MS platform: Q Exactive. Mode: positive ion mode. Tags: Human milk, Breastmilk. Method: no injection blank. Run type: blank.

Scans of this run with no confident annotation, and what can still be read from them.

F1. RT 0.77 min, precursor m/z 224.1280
strong (>30%): 93.0700 [C7H9+] 133.1012 [C10H13+ loss of C2H5NO3] 149.0234 165.0547 [C9H9O3+ loss of C3H9N] 224.1283 [precursor]
medium (5-30%): 73.0651 [C4H9O+] 121.0651 [C8H9O+] 123.0805 [C8H11O+] 147.1169 [C11H15+ loss of CH3NO3] 150.0267 151.1119 [C10H15O+ loss of C2H3NO2] 177.0549 179.1065 [C11H15O2+ loss of CH3NO] 207.1382
Interpretation: Tentative composition C12H18NO3+. This scan alone may not settle the call.

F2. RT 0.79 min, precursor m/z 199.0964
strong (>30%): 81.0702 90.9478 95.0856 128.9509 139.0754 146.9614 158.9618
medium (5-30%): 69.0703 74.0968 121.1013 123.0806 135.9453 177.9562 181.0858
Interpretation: Tentative composition C10H15O4+. Another ion of the same compound would help confirm this.

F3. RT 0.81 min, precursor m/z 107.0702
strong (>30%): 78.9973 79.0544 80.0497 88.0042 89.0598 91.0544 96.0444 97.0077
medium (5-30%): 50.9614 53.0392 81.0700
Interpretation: Likely formula C4H10O3 ([M+H]+, ion C4H11O3+). Some main peaks are unassigned, so the spectrum may be mixed.

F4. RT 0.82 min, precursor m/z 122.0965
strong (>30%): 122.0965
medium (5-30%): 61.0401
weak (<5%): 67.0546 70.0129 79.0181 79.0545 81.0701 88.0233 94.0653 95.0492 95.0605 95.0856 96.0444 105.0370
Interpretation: Tentative composition C8H12N+. The call may need more than this one scan.

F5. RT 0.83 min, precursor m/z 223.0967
strong (>30%): 149.0235 [C8H5O3+ loss of C4H10O]
medium (5-30%): 93.0701 [C7H9+] 121.0649 [C8H9O+] 123.0805 [C8H11O+] 133.1012 [C10H13+ loss of C2H2O4] 137.9643 150.0270 155.9749 165.0547 [C9H9O3+ loss of C3H6O] 177.0548 [C10H9O3+ loss of C2H6O] 177.1275 200.9727
weak (<5%): 163.1118 223.0962 [precursor]
Interpretation: [M+H]+ of C12H14O4, probably Diethyl phthalate, CCOC(=O)c1ccccc1C(=O)OCC.
Candidates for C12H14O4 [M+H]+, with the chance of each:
- Diethyl phthalate, CCOC(=O)c1ccccc1C(=O)OCC, p=0.77
- none of these, p=0.23

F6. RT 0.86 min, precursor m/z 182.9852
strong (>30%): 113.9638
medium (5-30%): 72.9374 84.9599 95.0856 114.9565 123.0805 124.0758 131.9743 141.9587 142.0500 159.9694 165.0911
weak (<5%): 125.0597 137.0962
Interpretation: Reads as inorganic or metal-containing ion.

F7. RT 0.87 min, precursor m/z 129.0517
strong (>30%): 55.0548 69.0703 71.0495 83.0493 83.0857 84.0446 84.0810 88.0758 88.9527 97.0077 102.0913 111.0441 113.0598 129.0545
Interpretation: Low-mass fragments fit 84.0446 C4H6NO+.

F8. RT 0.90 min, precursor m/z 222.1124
strong (>30%): 149.0235 [C8H5O3+ loss of C4H11N]
medium (5-30%): 58.0657 [C3H8N+] 93.0699 [C7H9+] 119.0492 [C8H7O+] 121.0648 [C8H9O+] 123.0806 [C8H11O+ loss of C4H5NO2] 150.0268 163.1120 [C11H15O+ loss of CHNO2] 165.0548 [C9H9O3+ loss of C3H7N] 177.0548 [C10H9O3+ loss of C2H7N] 178.1229 [C11H16NO+ loss of CO2] 205.1224 222.1128 [precursor]
weak (<5%): 163.0755 [C10H11O2+ loss of C2H5NO]
Interpretation: Likely formula C12H15NO3 ([M+H]+, ion C12H16NO3+).

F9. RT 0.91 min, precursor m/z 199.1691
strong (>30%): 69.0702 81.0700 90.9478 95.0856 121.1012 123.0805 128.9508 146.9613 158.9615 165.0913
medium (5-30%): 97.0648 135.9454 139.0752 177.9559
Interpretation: Tentative composition C12H23O2+. This scan alone may not settle the call. Some main peaks are unassigned, so the spectrum may be mixed.

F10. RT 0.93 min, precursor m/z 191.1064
strong (>30%): 59.0497 [C3H7O+] 81.0701 [C6H9+] 95.0856 [C7H11+ loss of C5H4O2] 99.0441 [C5H7O2+ loss of C7H8] 119.0492 [C8H7O+ loss of C4H8O] 119.0856 [C9H11+ loss of C3H4O2] 129.0909 133.0649 [C9H9O+ loss of C3H6O] 133.1012 [C10H13+ loss of C2H2O2] 145.1012 [C11H13+ loss of CH2O2] 149.9609 150.0914 174.0916 191.1069 [precursor]
Interpretation: Tentative composition C12H15O2+.

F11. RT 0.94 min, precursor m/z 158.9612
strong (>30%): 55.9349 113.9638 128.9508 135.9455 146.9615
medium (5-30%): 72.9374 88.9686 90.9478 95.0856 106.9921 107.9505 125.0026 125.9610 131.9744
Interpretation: Reads as inorganic or metal-containing ion.

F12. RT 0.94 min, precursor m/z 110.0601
strong (>30%): 110.0601 [precursor]
medium (5-30%): 82.0653 [C5H8N+ loss of CO] 87.0042 105.0034
weak (<5%): 55.0547 [C4H7+ loss of C2HNO] 67.0546 [C5H7+ loss of HNCO] 69.0702 79.0181 [C5H3O+ loss of CH5N] 81.0701 83.0493 [C5H7O+ loss of HCN] 86.9929 88.0233 94.0289 [C5H4NO+ loss of CH4] 100.0245
Interpretation: Composition C6H8NO+; not identified further. This scan alone may not settle the call.

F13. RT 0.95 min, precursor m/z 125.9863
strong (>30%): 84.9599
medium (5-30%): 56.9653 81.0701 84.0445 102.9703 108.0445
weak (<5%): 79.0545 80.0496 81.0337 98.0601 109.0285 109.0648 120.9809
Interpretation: Reads as calcium adduct ion (CaC3H4NO2+).

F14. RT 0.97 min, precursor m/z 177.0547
strong (>30%): 128.9508 149.0235 [C8H5O3+ loss of C2H4]
medium (5-30%): 55.9349 90.9478 95.0856 101.0597 131.0857 135.9456 141.0911 146.9615 159.0807 160.0757 161.0598 177.0549 [precursor]
Interpretation: Likely formula C10H8O3 ([M+H]+, ion C10H9O3+).
Candidates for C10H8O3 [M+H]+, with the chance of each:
- 7b-methyl-2aH-oxeto[3,2-b][1]benzofuran-2-one, CC12OC(=O)C1Oc1ccccc12, p=0.07
- 1a-methyl-7aH-oxireno[2,3-b]chromen-7-one, CC12Oc3ccccc3C(=O)C1O2, p=0.05
- none of these, p=0.88

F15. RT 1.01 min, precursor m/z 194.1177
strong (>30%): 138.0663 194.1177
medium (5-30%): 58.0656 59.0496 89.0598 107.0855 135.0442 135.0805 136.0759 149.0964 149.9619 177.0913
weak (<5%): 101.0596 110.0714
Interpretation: Composition C11H16NO2+; not identified further.

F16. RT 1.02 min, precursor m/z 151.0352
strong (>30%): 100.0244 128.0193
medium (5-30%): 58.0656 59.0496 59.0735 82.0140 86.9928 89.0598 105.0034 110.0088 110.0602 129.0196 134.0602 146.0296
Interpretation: Reads as magnesium adduct ion (MgC5H7N2O2+).

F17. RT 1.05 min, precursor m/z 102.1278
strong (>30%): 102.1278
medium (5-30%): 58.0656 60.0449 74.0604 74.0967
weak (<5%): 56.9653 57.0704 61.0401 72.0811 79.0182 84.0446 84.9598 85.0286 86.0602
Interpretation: Composition C6H16N+; not identified further.

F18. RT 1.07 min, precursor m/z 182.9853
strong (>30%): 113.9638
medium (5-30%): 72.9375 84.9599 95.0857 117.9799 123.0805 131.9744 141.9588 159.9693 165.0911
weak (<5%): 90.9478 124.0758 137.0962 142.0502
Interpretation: Reads as inorganic or metal-containing ion.

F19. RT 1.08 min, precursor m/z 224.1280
strong (>30%): 93.0700 [C7H9+] 133.1012 [C10H13+ loss of C2H5NO3] 149.0235 165.0550 [C9H9O3+ loss of C3H9N] 179.1068 [C11H15O2+ loss of CH3NO] 224.1283 [precursor]
medium (5-30%): 109.1012 [C8H13+] 121.0649 [C8H9O+] 147.1170 [C11H15+ loss of CH3NO3] 150.0271 151.1119 [C10H15O+ loss of C2H3NO2] 161.0963 [C11H13O+ loss of CH5NO2] 177.0548 200.9726
Interpretation: Tentative composition C12H18NO3+. This scan alone may not settle the call.

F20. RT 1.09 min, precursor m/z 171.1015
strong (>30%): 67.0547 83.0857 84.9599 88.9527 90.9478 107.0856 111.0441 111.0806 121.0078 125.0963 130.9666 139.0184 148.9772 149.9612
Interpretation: Likely formula C9H14O3 ([M+H]+, ion C9H15O3+).

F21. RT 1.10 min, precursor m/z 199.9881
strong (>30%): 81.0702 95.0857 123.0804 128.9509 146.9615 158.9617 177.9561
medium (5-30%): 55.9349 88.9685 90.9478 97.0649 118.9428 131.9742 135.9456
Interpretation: Reads as iron adduct ion (FeC5H8N2O3+).

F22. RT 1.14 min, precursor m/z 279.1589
strong (>30%): 149.0235 [C8H5O3+]
medium (5-30%): 57.0704 [C4H9+] 80.9481 150.0268
weak (<5%): 90.9766 97.0650 101.0599 [C5H9O2+] 105.0700 149.0964 187.7900 193.1225 199.1120 215.1071 261.1123
Interpretation: Likely formula C16H22O4 ([M+H]+, ion C16H23O4+). Likely class: Benzene and substituted derivatives.
Candidates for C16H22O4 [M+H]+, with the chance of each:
- Dibutyl phthalate, CCCCOC(=O)c1ccccc1C(=O)OCCCC, p=0.30
- Diisobutyl phthalate, CC(C)COC(=O)c1ccccc1C(=O)OCC(C)C, p=0.06
- none of these, p=0.64

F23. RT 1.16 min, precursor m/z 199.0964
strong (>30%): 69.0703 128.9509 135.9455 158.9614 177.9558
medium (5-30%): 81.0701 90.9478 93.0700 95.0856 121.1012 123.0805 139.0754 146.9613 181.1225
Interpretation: Tentative composition C10H15O4+. Another ion of the same compound would help confirm this. Some main peaks are unassigned, so the spectrum may be mixed.

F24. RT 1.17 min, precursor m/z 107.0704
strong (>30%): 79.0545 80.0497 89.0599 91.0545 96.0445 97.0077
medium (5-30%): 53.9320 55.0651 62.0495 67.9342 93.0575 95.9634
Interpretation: Likely formula C4H10O3 ([M+H]+, ion C4H11O3+). Some main peaks are unassigned, so the spectrum may be mixed.

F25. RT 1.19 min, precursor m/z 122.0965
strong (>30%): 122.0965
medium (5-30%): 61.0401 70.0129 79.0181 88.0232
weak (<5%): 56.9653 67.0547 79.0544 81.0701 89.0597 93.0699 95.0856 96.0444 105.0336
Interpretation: Tentative composition C8H12N+. The call may need more than this one scan.

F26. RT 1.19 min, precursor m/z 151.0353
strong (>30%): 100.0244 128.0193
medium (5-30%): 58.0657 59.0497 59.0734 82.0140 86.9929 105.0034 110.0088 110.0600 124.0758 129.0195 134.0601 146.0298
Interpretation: Reads as magnesium adduct ion (MgC5H7N2O2+). This scan alone may not settle the call.

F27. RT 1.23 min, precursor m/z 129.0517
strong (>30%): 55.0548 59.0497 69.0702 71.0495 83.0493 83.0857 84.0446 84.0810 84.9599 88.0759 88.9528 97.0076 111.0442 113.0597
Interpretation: Low-mass fragments fit 84.0446 C4H6NO+, 59.0497 C3H7O+.

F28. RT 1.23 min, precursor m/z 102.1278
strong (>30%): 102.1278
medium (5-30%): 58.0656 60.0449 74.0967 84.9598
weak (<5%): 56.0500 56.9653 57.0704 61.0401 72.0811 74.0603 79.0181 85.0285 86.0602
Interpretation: Likely formula C6H15N ([M+H]+, ion C6H16N+).

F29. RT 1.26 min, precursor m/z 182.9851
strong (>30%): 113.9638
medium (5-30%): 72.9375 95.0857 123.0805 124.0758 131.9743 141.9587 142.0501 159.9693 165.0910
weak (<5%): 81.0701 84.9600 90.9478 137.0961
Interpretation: Reads as inorganic or metal-containing ion.
